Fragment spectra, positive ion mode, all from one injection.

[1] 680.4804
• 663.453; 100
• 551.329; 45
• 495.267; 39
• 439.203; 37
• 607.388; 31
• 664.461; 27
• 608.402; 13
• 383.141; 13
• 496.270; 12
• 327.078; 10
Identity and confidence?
[M+NH4]+ of C42H63O4P; best candidate, uncertain: Tris(2,4-di-tert-butylphenyl)phosphate, CC(C)(C)c1ccc(OP(=O)(Oc2ccc(C(C)(C)C)cc2C(C)(C)C)Oc2ccc(C(C)(C)C)cc2C(C)(C)C)c(C(C)(C)C)c1. Likely class: Organic phosphoric acids and derivatives. Elutes at 709 s.
Candidates for C42H63O4P [M+NH4]+, with the chance of each: Tris(2,4-di-tert-butylphenyl)phosphate, CC(C)(C)c1ccc(OP(=O)(Oc2ccc(C(C)(C)C)cc2C(C)(C)C)Oc2ccc(C(C)(C)C)cc2C(C)(C)C)c(C(C)(C)C)c1 (0.52); none of these (0.48)
Annotated peaks: 383.141 C22H24O4P+; 439.203 C26H32O4P+; 495.267 C30H40O4P+; 551.329 C34H48O4P+; 607.388 C38H56O4P+ (loss of C4H11N); 663.453 C42H64O4P+ (loss of NH3)

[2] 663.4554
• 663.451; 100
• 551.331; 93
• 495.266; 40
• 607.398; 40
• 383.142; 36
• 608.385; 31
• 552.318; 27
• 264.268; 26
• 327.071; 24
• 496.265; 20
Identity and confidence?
The ion is C42H64O4P+. This scan alone may not settle the call. Much of the strong signal is not assigned to this ion. Elutes at 685 s.

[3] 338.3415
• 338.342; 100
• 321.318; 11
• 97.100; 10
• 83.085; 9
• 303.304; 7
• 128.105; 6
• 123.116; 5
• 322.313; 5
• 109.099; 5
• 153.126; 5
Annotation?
A weak lead: FA 22:1 amide, C22H43NO, [M+H]+. Elutes at 692 s.

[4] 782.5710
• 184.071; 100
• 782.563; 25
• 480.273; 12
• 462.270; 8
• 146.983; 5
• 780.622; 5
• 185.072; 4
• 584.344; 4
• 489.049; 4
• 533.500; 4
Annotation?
Tentative composition C44H81NO8P+. Elutes at 635 s.

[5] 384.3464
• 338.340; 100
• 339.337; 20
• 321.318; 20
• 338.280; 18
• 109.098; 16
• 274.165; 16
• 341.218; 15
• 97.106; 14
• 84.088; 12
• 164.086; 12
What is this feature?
The ion is C23H46NO3+. Elutes at 628 s.

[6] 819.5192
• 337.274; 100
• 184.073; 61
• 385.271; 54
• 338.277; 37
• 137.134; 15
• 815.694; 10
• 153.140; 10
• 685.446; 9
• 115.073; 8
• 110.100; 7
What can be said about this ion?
Not annotated. Elutes at 709 s.

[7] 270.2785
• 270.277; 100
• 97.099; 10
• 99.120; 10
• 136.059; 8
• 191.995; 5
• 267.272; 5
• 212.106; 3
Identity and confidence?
Tentative composition C17H36NO+. This scan alone may not settle the call. Elutes at 648 s.

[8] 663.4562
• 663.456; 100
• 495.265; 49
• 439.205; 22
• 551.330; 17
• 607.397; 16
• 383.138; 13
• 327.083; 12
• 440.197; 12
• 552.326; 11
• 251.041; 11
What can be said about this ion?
C42H64O4P+; most likely C42H63O4P as [M+H]+. No structure assigned. Likely class: Organic phosphoric acids and derivatives. Elutes at 686 s.
Candidates for C42H63O4P [M+H]+, with the chance of each: Tris(2,4-di-tert-butylphenyl)phosphate, CC(C)(C)c1ccc(OP(=O)(Oc2ccc(C(C)(C)C)cc2C(C)(C)C)Oc2ccc(C(C)(C)C)cc2C(C)(C)C)c(C(C)(C)C)c1 (0.21); tris(2,6-ditert-butylphenyl) phosphate, CC(C)(C)c1cccc(C(C)(C)C)c1OP(=O)(Oc1c(C(C)(C)C)cccc1C(C)(C)C)Oc1c(C(C)(C)C)cccc1C(C)(C)C (0.04); none of these (0.75)
Annotated peaks: 383.138 C22H24O4P+; 439.205 C26H32O4P+; 495.265 C30H40O4P+; 551.330 C34H48O4P+; 663.456 C42H64O4P+ (precursor)

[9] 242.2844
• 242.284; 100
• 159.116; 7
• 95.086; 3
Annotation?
Tentative composition C16H36N+. This scan alone may not settle the call. Elutes at 700 s.

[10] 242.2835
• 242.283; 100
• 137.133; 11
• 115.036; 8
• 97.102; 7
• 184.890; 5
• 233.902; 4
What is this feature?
Tentative composition C16H36N+. Elutes at 627 s.

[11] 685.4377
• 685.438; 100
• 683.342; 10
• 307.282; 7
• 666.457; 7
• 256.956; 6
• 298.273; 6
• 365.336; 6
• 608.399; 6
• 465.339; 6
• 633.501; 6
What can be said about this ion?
Tentative composition C42H63NaO4P+. This ion alone may not settle the call. Elutes at 688 s.

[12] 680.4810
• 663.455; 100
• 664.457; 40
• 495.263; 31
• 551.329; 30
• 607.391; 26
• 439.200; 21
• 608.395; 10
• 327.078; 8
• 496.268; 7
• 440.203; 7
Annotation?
[M+NH4]+ of C42H63O4P; probably Tris(2,4-di-tert-butylphenyl)phosphate, CC(C)(C)c1ccc(OP(=O)(Oc2ccc(C(C)(C)C)cc2C(C)(C)C)Oc2ccc(C(C)(C)C)cc2C(C)(C)C)c(C(C)(C)C)c1 or a near isomer. Likely class: Organic phosphoric acids and derivatives. Elutes at 711 s.
Candidates for C42H63O4P [M+NH4]+, with the chance of each: Tris(2,4-di-tert-butylphenyl)phosphate, CC(C)(C)c1ccc(OP(=O)(Oc2ccc(C(C)(C)C)cc2C(C)(C)C)Oc2ccc(C(C)(C)C)cc2C(C)(C)C)c(C(C)(C)C)c1 (0.39); none of these (0.61)
Annotated peaks: 439.200 C26H32O4P+; 495.263 C30H40O4P+; 551.329 C34H48O4P+; 607.391 C38H56O4P+ (loss of C4H11N); 663.455 C42H64O4P+ (loss of NH3)

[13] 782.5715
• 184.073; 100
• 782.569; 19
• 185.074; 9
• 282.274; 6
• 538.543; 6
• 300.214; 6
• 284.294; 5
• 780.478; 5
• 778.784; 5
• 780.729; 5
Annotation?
Probably PC 36:4, C44H80NO8P, as [M+H]+. Elutes at 645 s.
Annotated peaks: 184.073 C5H15NO4P+; 284.294 C18H38NO+; 300.214 C16H30NO4+; 782.569 C44H81NO8P+ (precursor)

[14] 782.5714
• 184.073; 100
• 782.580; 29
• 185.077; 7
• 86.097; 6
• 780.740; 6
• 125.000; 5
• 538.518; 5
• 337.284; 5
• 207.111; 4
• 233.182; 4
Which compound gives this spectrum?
C44H81NO8P+; most likely C44H80NO8P as [M+H]+. No structure assigned. Likely class: Glycerophospholipids. Elutes at 648 s.
Annotated peaks: 86.097 C5H12N+; 125.000 C2H6O4P+; 184.073 C5H15NO4P+; 337.284 C18H42O3P+; 538.518 C34H68NO3+

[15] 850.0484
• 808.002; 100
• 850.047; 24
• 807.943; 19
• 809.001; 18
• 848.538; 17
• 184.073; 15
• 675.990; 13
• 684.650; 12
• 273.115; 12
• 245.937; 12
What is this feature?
Losses from the precursor: C3H6 to 808.002. Elutes at 651 s.

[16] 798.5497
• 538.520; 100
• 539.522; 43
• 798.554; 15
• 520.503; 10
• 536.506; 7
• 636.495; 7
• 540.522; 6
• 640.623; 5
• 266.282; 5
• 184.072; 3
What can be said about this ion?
Probably PI-Cer 34:0;O3, C40H80NO12P, as [M+H]+. Elutes at 644 s.
Annotated peaks: 266.282 C18H36N+; 536.506 C34H66NO3+; 538.520 C34H68NO3+; 636.495 C34H71NO7P+; 798.554 C40H81NO12P+ (precursor)

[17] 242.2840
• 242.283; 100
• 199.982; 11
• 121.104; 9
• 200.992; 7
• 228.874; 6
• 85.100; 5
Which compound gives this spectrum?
Tentative composition C16H36N+. Elutes at 661 s.

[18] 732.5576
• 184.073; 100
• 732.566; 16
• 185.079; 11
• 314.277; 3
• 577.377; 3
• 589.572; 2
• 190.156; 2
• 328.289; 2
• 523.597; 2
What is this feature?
Tentative composition C40H79NO8P+. Likely class: Glycerophospholipids. Elutes at 687 s.
Annotated peaks: 184.073 C5H15NO4P+

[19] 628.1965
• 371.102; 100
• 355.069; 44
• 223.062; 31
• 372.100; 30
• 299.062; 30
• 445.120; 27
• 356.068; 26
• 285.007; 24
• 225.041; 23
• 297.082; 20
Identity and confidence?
Reads as siloxane background ion. Elutes at 682 s.

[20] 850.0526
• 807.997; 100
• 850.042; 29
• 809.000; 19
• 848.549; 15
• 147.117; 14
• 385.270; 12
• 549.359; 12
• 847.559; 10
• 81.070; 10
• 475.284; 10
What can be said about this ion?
Not annotated. Elutes at 632 s.

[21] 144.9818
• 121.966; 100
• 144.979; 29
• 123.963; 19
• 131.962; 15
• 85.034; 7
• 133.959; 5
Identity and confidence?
Reads as inorganic or metal-containing ion. Elutes at 710 s.

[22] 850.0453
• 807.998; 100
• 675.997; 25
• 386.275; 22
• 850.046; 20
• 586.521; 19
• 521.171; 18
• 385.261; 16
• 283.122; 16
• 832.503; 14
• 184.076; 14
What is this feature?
Losses from the precursor: C3H6 to 807.998. Elutes at 619 s.

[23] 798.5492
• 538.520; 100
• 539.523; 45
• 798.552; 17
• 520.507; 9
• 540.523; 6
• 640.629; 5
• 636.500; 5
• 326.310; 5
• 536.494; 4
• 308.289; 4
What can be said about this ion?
Probably PI-Cer 34:0;O3, C40H80NO12P, as [M+H]+. Elutes at 637 s.
Annotated peaks: 520.507 C34H66NO2+; 538.520 C34H68NO3+; 798.552 C40H81NO12P+ (precursor)

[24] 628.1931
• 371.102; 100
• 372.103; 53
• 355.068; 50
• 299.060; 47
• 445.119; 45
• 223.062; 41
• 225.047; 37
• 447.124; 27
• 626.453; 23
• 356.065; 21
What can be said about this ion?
Reads as siloxane background ion. Elutes at 684 s.

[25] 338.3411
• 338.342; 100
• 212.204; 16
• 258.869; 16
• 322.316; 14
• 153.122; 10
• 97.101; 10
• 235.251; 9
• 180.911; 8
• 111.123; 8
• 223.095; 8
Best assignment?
The ion is C22H44NO+. This scan alone may not settle the call. Elutes at 688 s.

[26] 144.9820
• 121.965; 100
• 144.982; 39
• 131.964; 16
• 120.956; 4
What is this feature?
Tentative composition C5H2N2NaS+. This scan alone may not settle the call. Much of the strong signal is not assigned to this ion. Elutes at 709 s.

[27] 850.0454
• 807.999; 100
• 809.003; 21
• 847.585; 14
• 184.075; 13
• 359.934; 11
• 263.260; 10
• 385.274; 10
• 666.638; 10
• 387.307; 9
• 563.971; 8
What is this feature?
Losses from the precursor: C3H6 to 807.999. Elutes at 650 s.

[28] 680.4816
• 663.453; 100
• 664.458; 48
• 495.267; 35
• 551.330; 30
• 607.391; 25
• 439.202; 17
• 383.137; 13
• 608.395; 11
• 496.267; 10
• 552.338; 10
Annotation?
[M+NH4]+ of C42H63O4P; probably Tris(2,4-di-tert-butylphenyl)phosphate, CC(C)(C)c1ccc(OP(=O)(Oc2ccc(C(C)(C)C)cc2C(C)(C)C)Oc2ccc(C(C)(C)C)cc2C(C)(C)C)c(C(C)(C)C)c1 or a near isomer. Likely class: Organic phosphoric acids and derivatives. Elutes at 707 s.
Candidates for C42H63O4P [M+NH4]+, with the chance of each: Tris(2,4-di-tert-butylphenyl)phosphate, CC(C)(C)c1ccc(OP(=O)(Oc2ccc(C(C)(C)C)cc2C(C)(C)C)Oc2ccc(C(C)(C)C)cc2C(C)(C)C)c(C(C)(C)C)c1 (0.39); none of these (0.61)
Annotated peaks: 439.202 C26H32O4P+; 495.267 C30H40O4P+; 551.330 C34H48O4P+; 607.391 C38H56O4P+ (loss of C4H11N); 663.453 C42H64O4P+ (loss of NH3)

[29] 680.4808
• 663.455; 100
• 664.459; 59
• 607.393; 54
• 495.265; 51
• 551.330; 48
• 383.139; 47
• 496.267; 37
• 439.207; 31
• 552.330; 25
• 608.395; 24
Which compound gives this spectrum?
[M+NH4]+ of C42H63O4P; probably Tris(2,4-di-tert-butylphenyl)phosphate, CC(C)(C)c1ccc(OP(=O)(Oc2ccc(C(C)(C)C)cc2C(C)(C)C)Oc2ccc(C(C)(C)C)cc2C(C)(C)C)c(C(C)(C)C)c1 or a near isomer. Likely class: Organic phosphoric acids and derivatives. Elutes at 700 s.
Candidates for C42H63O4P [M+NH4]+, with the chance of each: Tris(2,4-di-tert-butylphenyl)phosphate, CC(C)(C)c1ccc(OP(=O)(Oc2ccc(C(C)(C)C)cc2C(C)(C)C)Oc2ccc(C(C)(C)C)cc2C(C)(C)C)c(C(C)(C)C)c1 (0.38); none of these (0.62)
Annotated peaks: 383.139 C22H24O4P+; 495.265 C30H40O4P+; 551.330 C34H48O4P+; 607.393 C38H56O4P+ (loss of C4H11N); 663.455 C42H64O4P+ (loss of NH3)

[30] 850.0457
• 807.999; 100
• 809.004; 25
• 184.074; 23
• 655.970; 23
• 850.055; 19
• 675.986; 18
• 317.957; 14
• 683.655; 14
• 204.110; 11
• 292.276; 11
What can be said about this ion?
Losses from the precursor: C3H6 to 807.999. Elutes at 698 s.

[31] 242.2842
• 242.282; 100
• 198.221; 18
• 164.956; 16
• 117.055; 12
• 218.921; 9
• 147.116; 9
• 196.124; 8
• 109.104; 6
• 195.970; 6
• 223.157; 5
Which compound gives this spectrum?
The ion is C16H36N+. Elutes at 625 s.

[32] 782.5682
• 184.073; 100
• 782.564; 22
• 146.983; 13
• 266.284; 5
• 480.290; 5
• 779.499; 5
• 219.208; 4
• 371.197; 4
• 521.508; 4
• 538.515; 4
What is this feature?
Probably PC 36:4, C44H80NO8P, as [M+H]+. Elutes at 678 s.
Annotated peaks: 146.983 C4H4O4P+; 184.073 C5H15NO4P+; 219.208 C16H27+; 266.284 C18H36N+; 480.290 C26H43NO5P+; 782.564 C44H81NO8P+ (precursor)

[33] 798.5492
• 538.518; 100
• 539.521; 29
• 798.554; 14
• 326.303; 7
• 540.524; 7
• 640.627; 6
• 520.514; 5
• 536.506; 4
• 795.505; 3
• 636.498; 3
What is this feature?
Probably PI-Cer 34:0;O3, C40H80NO12P, as [M+H]+. Elutes at 641 s.
Annotated peaks: 326.303 C20H40NO2+; 538.518 C34H68NO3+; 798.554 C40H81NO12P+ (precursor)

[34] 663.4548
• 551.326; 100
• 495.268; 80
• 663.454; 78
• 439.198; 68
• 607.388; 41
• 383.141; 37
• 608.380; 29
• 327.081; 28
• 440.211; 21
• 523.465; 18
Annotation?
[M+H]+ of C42H63O4P; probably Tris(2,4-di-tert-butylphenyl)phosphate, CC(C)(C)c1ccc(OP(=O)(Oc2ccc(C(C)(C)C)cc2C(C)(C)C)Oc2ccc(C(C)(C)C)cc2C(C)(C)C)c(C(C)(C)C)c1 or a near isomer. Elutes at 688 s.
Candidates for C42H63O4P [M+H]+, with the chance of each: Tris(2,4-di-tert-butylphenyl)phosphate, CC(C)(C)c1ccc(OP(=O)(Oc2ccc(C(C)(C)C)cc2C(C)(C)C)Oc2ccc(C(C)(C)C)cc2C(C)(C)C)c(C(C)(C)C)c1 (0.50); tris(3,4-ditert-butylphenyl) phosphate, CC(C)(C)c1ccc(OP(=O)(Oc2ccc(C(C)(C)C)c(C(C)(C)C)c2)Oc2ccc(C(C)(C)C)c(C(C)(C)C)c2)cc1C(C)(C)C (0.04); tris(2,5-ditert-butylphenyl) phosphate, CC(C)(C)c1ccc(C(C)(C)C)c(OP(=O)(Oc2cc(C(C)(C)C)ccc2C(C)(C)C)Oc2cc(C(C)(C)C)ccc2C(C)(C)C)c1 (0.04); tris(3,5-ditert-butylphenyl) phosphate, CC(C)(C)c1cc(OP(=O)(Oc2cc(C(C)(C)C)cc(C(C)(C)C)c2)Oc2cc(C(C)(C)C)cc(C(C)(C)C)c2)cc(C(C)(C)C)c1 (0.03); none of these (0.39)
Annotated peaks: 383.141 C22H24O4P+; 495.268 C30H40O4P+; 551.326 C34H48O4P+; 607.388 C38H56O4P+ (loss of C4H8); 663.454 C42H64O4P+ (precursor)

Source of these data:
MS platform: maXis
Study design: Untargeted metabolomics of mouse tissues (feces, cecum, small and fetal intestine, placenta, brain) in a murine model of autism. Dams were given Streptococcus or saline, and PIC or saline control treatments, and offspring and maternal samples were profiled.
Run details: run type: blank
Project: CalTech murine model autism study
